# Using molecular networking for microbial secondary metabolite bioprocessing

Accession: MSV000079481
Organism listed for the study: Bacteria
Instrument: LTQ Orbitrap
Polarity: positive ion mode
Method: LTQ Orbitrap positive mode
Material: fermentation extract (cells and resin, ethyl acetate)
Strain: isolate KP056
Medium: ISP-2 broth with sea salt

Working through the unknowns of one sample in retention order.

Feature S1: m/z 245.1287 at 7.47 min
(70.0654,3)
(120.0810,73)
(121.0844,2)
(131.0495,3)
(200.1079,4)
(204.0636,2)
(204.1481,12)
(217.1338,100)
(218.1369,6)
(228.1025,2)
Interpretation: Fragments with one fitting formula: 120.0810 C8H10N+.

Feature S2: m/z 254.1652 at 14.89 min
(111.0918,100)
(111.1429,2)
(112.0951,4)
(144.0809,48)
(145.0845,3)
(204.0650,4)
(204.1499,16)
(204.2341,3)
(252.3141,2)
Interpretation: Fragments with one fitting formula: 144.0809 C10H10N+.

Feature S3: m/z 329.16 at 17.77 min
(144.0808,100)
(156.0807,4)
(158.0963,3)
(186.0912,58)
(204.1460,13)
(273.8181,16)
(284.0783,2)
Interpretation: Fragments with one fitting formula: 144.0808 C10H10N+.

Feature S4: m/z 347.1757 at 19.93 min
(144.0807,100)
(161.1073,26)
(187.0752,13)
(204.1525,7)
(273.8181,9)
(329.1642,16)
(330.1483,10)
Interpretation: Fragments with one fitting formula: 161.1073 C10H13N2+, 144.0807 C10H10N+.

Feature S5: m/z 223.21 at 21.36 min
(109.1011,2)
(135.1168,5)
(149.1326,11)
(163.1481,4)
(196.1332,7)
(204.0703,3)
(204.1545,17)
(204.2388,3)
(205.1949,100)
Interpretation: No annotation.

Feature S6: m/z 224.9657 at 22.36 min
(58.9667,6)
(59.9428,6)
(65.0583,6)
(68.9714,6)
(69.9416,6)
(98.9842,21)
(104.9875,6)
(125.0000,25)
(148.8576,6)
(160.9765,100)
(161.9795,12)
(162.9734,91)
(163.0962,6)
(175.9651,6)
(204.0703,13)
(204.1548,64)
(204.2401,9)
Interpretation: Reads as inorganic or metal-containing ion. Confidence 0.80.

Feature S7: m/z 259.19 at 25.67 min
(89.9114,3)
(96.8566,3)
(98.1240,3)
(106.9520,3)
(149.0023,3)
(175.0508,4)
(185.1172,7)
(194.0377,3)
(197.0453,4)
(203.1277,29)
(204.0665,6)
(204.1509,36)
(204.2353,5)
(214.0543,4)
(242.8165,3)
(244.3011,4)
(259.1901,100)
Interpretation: Unknown.

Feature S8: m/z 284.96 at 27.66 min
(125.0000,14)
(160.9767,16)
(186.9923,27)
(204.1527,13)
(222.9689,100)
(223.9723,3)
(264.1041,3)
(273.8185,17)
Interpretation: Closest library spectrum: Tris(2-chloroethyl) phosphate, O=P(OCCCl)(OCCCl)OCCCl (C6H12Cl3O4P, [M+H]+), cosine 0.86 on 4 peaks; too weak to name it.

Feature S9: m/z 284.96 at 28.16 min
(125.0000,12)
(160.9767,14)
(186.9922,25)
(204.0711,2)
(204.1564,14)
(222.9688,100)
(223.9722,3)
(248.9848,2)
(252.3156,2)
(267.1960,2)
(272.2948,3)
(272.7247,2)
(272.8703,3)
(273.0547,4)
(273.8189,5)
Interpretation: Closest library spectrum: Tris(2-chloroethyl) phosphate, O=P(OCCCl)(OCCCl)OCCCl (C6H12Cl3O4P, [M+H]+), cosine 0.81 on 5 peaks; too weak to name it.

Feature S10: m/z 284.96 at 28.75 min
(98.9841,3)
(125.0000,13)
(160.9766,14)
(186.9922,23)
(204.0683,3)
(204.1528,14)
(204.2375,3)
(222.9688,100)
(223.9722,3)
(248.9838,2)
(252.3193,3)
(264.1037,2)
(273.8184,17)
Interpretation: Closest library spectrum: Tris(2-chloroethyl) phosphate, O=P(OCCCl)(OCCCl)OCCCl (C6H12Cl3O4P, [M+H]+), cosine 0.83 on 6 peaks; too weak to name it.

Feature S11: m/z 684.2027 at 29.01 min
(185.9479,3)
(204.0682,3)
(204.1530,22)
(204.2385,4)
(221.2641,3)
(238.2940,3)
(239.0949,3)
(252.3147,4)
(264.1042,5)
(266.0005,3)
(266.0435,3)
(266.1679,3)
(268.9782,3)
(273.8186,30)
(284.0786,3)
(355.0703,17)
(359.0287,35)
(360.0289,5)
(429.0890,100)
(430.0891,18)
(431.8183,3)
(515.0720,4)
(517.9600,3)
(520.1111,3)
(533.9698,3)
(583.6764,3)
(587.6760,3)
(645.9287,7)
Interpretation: Reads as siloxane background ion. Confidence 0.95.

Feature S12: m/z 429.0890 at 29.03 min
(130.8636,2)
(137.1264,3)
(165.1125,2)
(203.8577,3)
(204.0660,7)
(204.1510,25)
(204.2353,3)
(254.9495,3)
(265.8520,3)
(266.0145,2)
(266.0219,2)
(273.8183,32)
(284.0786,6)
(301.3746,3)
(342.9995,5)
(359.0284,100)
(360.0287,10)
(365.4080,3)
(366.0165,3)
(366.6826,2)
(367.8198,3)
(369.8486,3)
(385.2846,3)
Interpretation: Reads as siloxane background ion. Confidence 0.95.

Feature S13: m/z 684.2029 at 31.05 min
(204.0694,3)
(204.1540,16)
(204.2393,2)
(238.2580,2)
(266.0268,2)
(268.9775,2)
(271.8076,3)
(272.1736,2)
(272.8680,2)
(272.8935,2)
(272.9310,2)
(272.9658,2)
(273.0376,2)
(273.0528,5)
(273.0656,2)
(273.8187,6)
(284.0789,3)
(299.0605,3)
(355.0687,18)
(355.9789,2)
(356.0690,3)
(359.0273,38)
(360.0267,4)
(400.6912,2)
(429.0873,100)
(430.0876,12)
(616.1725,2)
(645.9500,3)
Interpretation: Reads as siloxane background ion. Confidence 0.95.

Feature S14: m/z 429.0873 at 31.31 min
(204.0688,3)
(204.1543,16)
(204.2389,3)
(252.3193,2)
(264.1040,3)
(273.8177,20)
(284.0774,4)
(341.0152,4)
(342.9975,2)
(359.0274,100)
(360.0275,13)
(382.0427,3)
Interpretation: Reads as siloxane background ion. Confidence 0.95.

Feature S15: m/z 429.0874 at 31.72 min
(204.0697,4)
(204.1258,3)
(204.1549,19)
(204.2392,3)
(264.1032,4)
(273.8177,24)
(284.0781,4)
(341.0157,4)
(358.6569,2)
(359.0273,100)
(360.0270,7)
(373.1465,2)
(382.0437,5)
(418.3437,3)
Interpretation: Reads as siloxane background ion. Confidence 0.95.
